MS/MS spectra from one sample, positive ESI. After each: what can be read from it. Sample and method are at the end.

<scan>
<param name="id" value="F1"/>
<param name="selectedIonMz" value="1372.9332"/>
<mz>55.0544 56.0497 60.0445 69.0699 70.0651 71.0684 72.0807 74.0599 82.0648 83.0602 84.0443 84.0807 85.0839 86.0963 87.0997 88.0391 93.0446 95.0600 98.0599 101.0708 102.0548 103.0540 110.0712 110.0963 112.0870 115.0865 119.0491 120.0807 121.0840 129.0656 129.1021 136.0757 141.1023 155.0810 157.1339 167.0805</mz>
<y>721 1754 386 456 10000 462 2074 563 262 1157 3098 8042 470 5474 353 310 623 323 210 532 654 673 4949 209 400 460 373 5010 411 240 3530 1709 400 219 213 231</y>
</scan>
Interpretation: Low-mass fragments fit 120.0807 C8H10N+, 110.0712 C5H8N3+, 86.0963 C5H12N+, 84.0807 C5H10N+, 70.0651 C4H8N+. Observed at 4.9 min.

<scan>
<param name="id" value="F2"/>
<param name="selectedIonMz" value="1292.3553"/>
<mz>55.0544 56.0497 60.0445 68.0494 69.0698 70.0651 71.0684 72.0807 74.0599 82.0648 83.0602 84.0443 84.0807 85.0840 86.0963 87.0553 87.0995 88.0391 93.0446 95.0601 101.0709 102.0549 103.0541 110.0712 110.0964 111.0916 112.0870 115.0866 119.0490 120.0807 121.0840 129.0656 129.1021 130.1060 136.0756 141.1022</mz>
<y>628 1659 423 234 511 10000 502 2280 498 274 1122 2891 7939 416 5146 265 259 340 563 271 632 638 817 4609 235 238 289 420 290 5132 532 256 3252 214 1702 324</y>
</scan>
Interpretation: Low-mass fragments fit 120.0807 C8H10N+, 110.0712 C5H8N3+, 86.0963 C5H12N+, 84.0807 C5H10N+, 70.0651 C4H8N+. Observed at 4.9 min.

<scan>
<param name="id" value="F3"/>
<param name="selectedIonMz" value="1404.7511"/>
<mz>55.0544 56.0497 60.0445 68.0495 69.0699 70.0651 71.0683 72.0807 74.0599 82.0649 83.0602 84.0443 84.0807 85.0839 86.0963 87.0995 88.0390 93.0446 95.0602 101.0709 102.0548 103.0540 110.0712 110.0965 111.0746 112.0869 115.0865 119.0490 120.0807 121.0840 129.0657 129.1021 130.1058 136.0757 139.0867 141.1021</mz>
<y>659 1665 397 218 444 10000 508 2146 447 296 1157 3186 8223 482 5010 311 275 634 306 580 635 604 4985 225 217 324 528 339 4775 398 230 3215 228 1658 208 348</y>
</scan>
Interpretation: Low-mass fragments fit 120.0807 C8H10N+, 110.0712 C5H8N3+, 86.0963 C5H12N+, 84.0807 C5H10N+, 70.0651 C4H8N+. Observed at 4.9 min.

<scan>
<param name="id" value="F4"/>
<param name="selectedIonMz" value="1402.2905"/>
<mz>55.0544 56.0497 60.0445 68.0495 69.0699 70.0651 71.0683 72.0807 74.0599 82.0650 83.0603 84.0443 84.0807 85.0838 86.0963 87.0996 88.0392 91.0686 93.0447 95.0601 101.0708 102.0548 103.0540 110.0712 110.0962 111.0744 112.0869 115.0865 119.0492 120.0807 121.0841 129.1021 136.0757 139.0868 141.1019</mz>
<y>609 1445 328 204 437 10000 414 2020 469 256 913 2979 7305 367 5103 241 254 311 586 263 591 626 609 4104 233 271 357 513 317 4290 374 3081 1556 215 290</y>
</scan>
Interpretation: Low-mass fragments fit 120.0807 C8H10N+, 110.0712 C5H8N3+, 86.0963 C5H12N+, 84.0807 C5H10N+, 70.0651 C4H8N+. Observed at 4.9 min.

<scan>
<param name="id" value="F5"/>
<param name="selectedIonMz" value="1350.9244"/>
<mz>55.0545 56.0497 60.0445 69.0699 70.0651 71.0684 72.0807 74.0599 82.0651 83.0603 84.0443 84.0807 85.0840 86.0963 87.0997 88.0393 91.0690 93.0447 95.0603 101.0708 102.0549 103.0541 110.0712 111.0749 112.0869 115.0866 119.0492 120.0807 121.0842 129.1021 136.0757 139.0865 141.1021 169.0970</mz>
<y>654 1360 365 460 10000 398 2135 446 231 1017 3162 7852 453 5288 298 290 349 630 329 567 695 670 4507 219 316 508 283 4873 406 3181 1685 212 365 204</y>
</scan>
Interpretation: Low-mass fragments fit 120.0807 C8H10N+, 110.0712 C5H8N3+, 86.0963 C5H12N+, 84.0807 C5H10N+, 70.0651 C4H8N+. Observed at 4.9 min.

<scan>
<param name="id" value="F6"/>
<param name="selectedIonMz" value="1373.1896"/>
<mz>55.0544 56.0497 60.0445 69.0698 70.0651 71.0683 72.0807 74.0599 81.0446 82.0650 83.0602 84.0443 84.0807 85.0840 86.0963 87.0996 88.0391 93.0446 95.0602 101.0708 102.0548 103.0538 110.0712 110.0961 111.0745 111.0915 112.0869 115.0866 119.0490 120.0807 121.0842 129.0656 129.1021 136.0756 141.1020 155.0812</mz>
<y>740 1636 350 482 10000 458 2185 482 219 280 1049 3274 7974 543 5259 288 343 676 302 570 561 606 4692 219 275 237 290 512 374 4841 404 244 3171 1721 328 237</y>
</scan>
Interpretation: Low-mass fragments fit 120.0807 C8H10N+, 110.0712 C5H8N3+, 86.0963 C5H12N+, 84.0807 C5H10N+, 70.0651 C4H8N+. Observed at 4.9 min.

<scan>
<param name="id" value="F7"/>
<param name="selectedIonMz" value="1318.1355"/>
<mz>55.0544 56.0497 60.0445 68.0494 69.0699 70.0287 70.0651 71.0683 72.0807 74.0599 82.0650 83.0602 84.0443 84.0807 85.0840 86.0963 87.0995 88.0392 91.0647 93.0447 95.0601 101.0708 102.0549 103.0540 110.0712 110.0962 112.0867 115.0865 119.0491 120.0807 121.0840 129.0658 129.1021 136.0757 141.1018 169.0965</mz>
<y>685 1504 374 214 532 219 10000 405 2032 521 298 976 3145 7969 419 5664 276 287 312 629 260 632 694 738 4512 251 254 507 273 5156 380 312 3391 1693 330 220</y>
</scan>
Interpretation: Low-mass fragments fit 120.0807 C8H10N+, 110.0712 C5H8N3+, 86.0963 C5H12N+, 84.0807 C5H10N+, 70.0651 C4H8N+. Observed at 4.9 min.

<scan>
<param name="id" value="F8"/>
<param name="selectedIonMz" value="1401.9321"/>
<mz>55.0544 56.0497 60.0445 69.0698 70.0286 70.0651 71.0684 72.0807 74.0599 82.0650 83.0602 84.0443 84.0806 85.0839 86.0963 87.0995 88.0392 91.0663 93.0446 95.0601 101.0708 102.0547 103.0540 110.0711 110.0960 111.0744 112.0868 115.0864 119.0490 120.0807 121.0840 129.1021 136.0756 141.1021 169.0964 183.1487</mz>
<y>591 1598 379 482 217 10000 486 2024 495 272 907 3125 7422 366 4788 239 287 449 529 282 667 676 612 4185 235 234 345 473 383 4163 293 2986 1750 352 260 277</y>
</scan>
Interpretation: Low-mass fragments fit 120.0807 C8H10N+, 110.0711 C5H8N3+, 86.0963 C5H12N+, 84.0806 C5H10N+, 70.0651 C4H8N+. Observed at 4.9 min.

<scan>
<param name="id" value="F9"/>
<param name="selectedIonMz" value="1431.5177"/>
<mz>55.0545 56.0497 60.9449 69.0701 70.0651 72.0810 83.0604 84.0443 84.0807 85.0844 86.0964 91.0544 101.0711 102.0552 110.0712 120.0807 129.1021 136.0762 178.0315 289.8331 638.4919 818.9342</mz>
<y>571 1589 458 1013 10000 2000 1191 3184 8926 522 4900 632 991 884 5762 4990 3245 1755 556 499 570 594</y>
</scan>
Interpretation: Low-mass fragments fit 120.0807 C8H10N+, 110.0712 C5H8N3+, 86.0964 C5H12N+, 84.0807 C5H10N+, 70.0651 C4H8N+. Observed at 4.9 min.

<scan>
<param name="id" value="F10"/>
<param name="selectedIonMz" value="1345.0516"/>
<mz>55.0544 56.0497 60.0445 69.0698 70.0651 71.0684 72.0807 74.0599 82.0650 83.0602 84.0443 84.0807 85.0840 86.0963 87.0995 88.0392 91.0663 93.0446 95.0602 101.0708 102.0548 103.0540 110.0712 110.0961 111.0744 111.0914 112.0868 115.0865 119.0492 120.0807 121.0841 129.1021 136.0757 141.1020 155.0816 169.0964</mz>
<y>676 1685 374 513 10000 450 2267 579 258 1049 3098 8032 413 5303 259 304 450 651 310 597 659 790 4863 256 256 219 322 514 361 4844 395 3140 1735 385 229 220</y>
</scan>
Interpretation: Low-mass fragments fit 120.0807 C8H10N+, 110.0712 C5H8N3+, 86.0963 C5H12N+, 84.0807 C5H10N+, 70.0651 C4H8N+. Observed at 4.9 min.

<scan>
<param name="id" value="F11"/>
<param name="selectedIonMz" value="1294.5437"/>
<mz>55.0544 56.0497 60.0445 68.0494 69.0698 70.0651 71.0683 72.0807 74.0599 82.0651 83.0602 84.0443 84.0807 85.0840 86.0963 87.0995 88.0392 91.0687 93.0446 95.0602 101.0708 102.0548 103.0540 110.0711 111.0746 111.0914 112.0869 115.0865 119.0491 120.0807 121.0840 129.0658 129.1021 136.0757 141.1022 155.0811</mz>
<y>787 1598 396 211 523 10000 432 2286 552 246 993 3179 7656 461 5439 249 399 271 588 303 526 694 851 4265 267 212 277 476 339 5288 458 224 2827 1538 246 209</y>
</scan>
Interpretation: Low-mass fragments fit 120.0807 C8H10N+, 110.0711 C5H8N3+, 86.0963 C5H12N+, 84.0807 C5H10N+, 70.0651 C4H8N+. Observed at 4.9 min.

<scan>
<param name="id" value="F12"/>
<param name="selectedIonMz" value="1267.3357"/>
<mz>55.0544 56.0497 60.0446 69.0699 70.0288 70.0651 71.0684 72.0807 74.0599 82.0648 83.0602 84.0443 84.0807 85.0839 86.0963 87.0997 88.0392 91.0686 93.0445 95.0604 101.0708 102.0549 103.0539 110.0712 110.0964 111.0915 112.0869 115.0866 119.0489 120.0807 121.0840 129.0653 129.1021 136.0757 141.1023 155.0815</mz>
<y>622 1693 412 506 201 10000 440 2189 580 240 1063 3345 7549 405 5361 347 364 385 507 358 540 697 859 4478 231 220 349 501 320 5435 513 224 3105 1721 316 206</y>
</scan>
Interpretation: Low-mass fragments fit 120.0807 C8H10N+, 110.0712 C5H8N3+, 86.0963 C5H12N+, 84.0807 C5H10N+, 70.0651 C4H8N+. Observed at 4.9 min.

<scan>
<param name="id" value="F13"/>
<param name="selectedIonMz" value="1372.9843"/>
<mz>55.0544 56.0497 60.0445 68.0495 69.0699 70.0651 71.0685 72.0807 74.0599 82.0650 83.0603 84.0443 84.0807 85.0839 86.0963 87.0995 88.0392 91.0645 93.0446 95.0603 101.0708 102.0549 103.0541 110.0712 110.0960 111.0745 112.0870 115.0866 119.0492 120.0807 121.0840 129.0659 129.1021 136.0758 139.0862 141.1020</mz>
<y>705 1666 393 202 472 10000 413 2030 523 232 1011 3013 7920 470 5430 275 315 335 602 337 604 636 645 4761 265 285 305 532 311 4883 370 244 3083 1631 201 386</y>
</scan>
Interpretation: Low-mass fragments fit 120.0807 C8H10N+, 110.0712 C5H8N3+, 86.0963 C5H12N+, 84.0807 C5H10N+, 70.0651 C4H8N+. Observed at 4.9 min.

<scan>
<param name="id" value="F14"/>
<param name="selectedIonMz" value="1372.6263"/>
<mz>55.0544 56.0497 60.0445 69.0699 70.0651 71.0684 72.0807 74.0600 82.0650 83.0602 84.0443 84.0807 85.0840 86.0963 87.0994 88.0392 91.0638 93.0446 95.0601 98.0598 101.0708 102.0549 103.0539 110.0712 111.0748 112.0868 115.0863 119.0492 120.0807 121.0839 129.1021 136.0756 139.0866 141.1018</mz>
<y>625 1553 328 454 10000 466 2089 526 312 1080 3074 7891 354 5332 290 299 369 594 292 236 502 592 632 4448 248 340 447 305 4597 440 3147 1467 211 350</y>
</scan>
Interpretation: Low-mass fragments fit 120.0807 C8H10N+, 110.0712 C5H8N3+, 86.0963 C5H12N+, 84.0807 C5H10N+, 70.0651 C4H8N+. Observed at 4.9 min.

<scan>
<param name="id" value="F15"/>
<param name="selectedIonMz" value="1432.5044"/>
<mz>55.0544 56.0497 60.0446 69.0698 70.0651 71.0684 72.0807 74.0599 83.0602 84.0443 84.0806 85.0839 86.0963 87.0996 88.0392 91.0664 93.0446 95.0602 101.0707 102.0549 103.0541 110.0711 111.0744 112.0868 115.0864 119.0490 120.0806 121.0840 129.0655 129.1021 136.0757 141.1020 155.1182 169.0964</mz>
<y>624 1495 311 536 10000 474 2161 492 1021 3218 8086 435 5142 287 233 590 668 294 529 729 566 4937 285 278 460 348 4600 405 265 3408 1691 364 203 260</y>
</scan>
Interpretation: Low-mass fragments fit 120.0806 C8H10N+, 110.0711 C5H8N3+, 86.0963 C5H12N+, 84.0806 C5H10N+, 70.0651 C4H8N+. Observed at 4.9 min.

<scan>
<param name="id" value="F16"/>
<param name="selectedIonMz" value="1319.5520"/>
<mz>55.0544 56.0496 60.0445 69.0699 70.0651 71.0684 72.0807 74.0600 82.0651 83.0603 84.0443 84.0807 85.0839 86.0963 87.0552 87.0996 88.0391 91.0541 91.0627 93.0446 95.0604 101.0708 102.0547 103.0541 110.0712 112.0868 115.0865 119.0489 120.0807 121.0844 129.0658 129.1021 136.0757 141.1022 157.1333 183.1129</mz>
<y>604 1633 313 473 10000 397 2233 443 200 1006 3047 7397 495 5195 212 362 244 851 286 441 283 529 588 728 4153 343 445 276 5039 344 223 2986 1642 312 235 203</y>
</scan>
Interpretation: Best ion formula, uncertain: C68H80N8NaO18+. This ion alone may not settle the call. Observed at 4.9 min.

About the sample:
Organism or sample type: Mus musculus
MS platform: Q Exactive
Extract: 70% methanol
Material: blood serum
Dataset: BAAT knockout mouse metabolome
Accession: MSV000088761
